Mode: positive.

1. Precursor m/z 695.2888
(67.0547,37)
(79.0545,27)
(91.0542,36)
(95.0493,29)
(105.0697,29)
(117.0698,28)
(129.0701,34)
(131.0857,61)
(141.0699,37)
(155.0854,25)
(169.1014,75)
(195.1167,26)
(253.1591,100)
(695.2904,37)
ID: Likely formula C32H48O15 ([M+Na]+, ion C32H48NaO15+). Another ion of the same compound would help confirm this. (p = 0.76). RT = 266 s

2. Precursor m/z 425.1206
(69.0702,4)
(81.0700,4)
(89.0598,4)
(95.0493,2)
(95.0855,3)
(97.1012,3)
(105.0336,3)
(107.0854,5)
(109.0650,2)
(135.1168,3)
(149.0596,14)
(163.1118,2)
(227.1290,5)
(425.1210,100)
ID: Ion formula probably C21H22NaO8+. A better scan would help confirm this. (p = 0.73). RT = 250 s

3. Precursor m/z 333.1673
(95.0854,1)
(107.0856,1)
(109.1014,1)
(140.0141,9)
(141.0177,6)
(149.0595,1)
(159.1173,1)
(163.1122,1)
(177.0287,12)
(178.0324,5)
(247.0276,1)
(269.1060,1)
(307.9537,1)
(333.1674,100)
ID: Ion formula probably C17H26NaO5+. A better scan would help confirm this. RT = 245 s

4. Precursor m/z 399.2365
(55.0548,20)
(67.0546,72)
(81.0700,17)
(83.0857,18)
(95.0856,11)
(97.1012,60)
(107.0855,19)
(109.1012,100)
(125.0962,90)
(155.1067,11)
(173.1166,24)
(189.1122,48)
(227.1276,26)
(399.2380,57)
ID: Likely formula C21H34O7 ([M+H]+, ion C21H35O7+). (p = 0.72). RT = 254 s

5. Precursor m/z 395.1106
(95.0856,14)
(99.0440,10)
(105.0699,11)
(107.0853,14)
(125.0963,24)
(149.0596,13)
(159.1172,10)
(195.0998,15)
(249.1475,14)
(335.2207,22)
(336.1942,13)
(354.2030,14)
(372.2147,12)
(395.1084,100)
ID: Likely formula C20H20O7 ([M+Na]+, ion C20H20NaO7+). A better scan would help confirm this. (p = 0.73). RT = 265 s

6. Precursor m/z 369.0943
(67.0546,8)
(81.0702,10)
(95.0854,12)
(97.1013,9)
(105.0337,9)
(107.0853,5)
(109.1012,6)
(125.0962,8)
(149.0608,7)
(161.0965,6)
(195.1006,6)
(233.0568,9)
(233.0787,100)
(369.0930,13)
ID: Ion formula probably C18H18NaO7+. (p = 0.66). RT = 264 s

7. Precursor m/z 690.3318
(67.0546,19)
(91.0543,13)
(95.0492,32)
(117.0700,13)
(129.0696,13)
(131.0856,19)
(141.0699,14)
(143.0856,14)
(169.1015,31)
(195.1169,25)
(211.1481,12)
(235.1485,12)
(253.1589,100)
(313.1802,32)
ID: Likely formula C32H48O15 ([M+NH4]+, ion C32H52NO15+). (p = 0.82). RT = 266 s

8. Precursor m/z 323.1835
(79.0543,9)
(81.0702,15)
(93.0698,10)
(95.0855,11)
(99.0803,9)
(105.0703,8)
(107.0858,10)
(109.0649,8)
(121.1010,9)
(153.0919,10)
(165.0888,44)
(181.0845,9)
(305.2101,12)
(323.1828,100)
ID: Fragments with one fitting formula: 107.0858 C8H11+, 95.0855 C7H11+, 81.0702 C6H9+. RT = 259 s

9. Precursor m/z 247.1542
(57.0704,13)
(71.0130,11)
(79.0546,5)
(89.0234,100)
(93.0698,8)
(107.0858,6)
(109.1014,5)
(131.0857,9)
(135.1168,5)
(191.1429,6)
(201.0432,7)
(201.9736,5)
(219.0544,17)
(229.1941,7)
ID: Tentatively dibutyl (s)-malate, CCCCOC(=O)CC(O)C(=O)OCCCC (C12H22O5, [M+H]+). Class: Hydroxy acids and derivatives. (p = 0.53). RT = 264 s.
Structure candidates for C12H22O5 [M+H]+, most likely first: dibutyl (s)-malate, CCCCOC(=O)CC(O)C(=O)OCCCC, p=53%; other, p=47%

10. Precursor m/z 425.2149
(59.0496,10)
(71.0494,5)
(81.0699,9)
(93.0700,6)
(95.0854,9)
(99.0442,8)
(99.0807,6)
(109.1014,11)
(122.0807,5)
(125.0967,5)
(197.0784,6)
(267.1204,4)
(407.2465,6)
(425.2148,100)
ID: Likely formula C20H34O8 ([M+Na]+, ion C20H34NaO8+). A better scan would help confirm this. (p = 0.83). RT = 240 s

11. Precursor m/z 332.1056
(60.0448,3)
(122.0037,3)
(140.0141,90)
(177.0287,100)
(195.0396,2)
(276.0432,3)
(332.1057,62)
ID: Ion formula probably C12H24NNaO4PS+. (p = 0.52). RT = 247 s

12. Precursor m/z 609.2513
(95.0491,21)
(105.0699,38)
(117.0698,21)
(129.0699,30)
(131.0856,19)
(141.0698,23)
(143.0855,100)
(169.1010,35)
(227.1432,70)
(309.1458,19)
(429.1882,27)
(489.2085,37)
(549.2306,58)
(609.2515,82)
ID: Likely formula C28H42O13 ([M+Na]+, ion C28H42NaO13+). (p = 0.85). RT = 256 s

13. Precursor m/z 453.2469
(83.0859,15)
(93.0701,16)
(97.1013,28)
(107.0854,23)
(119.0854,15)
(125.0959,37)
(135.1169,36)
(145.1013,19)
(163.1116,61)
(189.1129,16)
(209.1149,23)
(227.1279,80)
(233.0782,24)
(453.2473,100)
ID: The ion at 227.1279 would be the monomer if this is a proton-bound dimer. Fragments with one fitting formula: 163.1116 C11H15O+, 135.1169 C10H15+, 125.0959 C8H13O+. RT = 256 s

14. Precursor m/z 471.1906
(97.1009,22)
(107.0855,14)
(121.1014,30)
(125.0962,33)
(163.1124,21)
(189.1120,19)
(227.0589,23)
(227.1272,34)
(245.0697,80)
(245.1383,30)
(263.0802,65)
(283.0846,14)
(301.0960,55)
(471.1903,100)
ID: Formula candidates: C20H31N4O7S+ (score 0.14, explains 92%). Fragments with one fitting formula: 125.0962 C8H13O+, 121.1014 C9H13+, 97.1009 C7H13+. RT = 240 s

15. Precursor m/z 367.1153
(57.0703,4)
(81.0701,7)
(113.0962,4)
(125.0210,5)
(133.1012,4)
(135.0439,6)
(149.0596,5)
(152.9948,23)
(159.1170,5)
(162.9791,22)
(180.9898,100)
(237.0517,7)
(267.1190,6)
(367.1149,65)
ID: Formula candidates: C14H24O9P+ (score 0.85, explains 89%); C16H24KO7+ (score 0.14, explains 89%). Fragments with one fitting formula: 159.1170 C12H15+, 81.0701 C6H9+. RT = 262 s

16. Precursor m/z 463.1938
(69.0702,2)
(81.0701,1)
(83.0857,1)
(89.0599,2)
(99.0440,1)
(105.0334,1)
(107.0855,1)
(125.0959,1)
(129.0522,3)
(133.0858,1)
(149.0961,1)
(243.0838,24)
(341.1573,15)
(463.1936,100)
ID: Ion formula probably C22H32NaO9+. (p = 0.76). RT = 265 s

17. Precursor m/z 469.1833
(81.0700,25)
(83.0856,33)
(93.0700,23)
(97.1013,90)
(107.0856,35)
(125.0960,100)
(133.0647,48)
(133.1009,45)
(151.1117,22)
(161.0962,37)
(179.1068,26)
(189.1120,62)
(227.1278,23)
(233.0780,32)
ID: Formula candidates: C19H34O11P+ (score 0.47, explains 96%); C24H30NaO8+ (score 0.18, explains 100%). Fragments with one fitting formula: 133.1009 C10H13+, 125.0960 C8H13O+, 97.1013 C7H13+. RT = 249 s

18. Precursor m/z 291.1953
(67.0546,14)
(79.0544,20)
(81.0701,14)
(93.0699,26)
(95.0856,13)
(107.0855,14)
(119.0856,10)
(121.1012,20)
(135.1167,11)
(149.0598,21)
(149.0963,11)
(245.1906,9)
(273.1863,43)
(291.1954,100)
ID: Ion formula C18H27O3+; adduct and structure open. (p = 1.00). RT = 261 s

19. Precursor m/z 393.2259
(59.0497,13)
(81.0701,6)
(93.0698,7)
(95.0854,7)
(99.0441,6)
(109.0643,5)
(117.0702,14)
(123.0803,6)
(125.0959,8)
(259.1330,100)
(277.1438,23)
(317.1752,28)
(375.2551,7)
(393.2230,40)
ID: Formula candidates: C22H33O6+ (score 0.25, explains 86%). Fragments with one fitting formula: 125.0959 C8H13O+, 117.0702 C9H9+, 93.0698 C7H9+. RT = 239 s

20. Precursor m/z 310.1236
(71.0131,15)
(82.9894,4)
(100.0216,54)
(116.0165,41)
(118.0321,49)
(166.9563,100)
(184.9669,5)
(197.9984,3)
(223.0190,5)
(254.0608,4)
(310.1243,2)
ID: Ion formula probably C12H25NO4PS+. (p = 0.67). RT = 247 s.
Structure candidates for C12H24NO4PS [M+H]+, most likely first: CCCCOP(=O)(OCCCC)SC=CC(=O)NC (in silico), p=13%; other, p=87%

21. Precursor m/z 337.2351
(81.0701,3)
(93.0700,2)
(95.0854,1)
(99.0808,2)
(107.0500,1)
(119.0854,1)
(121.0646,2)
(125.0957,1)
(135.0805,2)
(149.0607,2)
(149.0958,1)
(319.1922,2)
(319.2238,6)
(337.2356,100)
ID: Ion formula probably C18H34NaO4+. (p = 0.59). RT = 262 s

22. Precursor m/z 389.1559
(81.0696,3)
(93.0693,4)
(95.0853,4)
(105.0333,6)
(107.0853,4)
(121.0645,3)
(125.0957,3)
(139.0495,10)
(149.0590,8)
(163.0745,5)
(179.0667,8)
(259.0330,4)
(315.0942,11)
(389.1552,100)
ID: Fragments with one fitting formula: 125.0957 C8H13O+, 107.0853 C8H11+, 95.0853 C7H11+. RT = 259 s

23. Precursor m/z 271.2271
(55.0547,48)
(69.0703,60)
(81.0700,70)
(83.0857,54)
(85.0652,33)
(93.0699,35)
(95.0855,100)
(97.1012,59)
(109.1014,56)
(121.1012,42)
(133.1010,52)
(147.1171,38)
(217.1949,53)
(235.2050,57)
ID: Ion formula C16H31O3+; adduct and structure open. (p = 1.00). RT = 244 s

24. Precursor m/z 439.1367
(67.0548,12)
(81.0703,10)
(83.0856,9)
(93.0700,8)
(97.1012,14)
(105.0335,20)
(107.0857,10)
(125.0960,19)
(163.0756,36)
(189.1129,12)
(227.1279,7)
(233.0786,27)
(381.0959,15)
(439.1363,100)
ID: Likely formula C22H24O8 ([M+Na]+, ion C22H24NaO8+). (p = 0.85). RT = 262 s

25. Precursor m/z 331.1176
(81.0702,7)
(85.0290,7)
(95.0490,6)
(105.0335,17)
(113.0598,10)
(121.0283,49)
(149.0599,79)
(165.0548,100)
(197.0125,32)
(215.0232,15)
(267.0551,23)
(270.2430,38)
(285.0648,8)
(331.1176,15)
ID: Ion formula probably C18H19O6+. (p = 0.82). RT = 252 s.
Structure candidates for C18H18O6 [M+H]+, most likely first: O=C(OCCOCCOC(=O)c1ccc(O)cc1)c1ccccc1 (in silico), p=9%; O=C(OCCOCCOC(=O)c1ccccc1O)c1ccccc1 (in silico), p=8%; other, p=83%

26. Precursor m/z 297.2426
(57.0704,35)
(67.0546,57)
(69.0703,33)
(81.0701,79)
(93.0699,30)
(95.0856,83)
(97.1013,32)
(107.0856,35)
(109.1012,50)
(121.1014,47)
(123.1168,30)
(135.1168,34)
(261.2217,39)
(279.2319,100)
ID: Tentatively the lipid FA 18:1;O2 (C18H34O4, [M+H-H2O]+). (p = 0.54). RT = 263 s

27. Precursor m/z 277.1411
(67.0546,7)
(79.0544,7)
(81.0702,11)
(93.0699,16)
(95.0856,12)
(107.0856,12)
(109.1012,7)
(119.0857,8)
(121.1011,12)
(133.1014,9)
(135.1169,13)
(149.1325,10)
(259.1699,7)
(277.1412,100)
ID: Likely formula C14H22O4 ([M+Na]+, ion C14H22NaO4+). (p = 0.79). RT = 246 s

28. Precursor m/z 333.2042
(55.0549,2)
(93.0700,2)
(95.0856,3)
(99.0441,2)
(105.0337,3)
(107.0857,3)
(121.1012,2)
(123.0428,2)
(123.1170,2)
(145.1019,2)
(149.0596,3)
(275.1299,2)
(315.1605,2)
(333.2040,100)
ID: Ion formula probably C18H30NaO4+. A better scan would help confirm this. (p = 0.72). RT = 249 s

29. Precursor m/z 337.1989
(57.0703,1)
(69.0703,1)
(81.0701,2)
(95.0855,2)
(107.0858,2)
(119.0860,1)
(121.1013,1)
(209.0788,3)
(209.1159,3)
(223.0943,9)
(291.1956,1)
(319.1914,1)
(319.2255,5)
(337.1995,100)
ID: Ion formula probably C17H30NaO5+. (p = 0.57). RT = 258 s

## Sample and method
Species: Homo sapiens
Instrument: Q Exactive
Study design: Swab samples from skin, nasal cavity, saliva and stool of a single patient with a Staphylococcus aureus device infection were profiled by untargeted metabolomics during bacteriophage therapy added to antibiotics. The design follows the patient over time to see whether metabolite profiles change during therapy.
Material: skin swab
Treatment: bacteriophage therapy with antibiotics
Time: day 26
Clinical group: Staphylococcus aureus device infection
Extract: ethanol-water (1:1)
Method: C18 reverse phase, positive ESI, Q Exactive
Study: Bacteriophage
Tags: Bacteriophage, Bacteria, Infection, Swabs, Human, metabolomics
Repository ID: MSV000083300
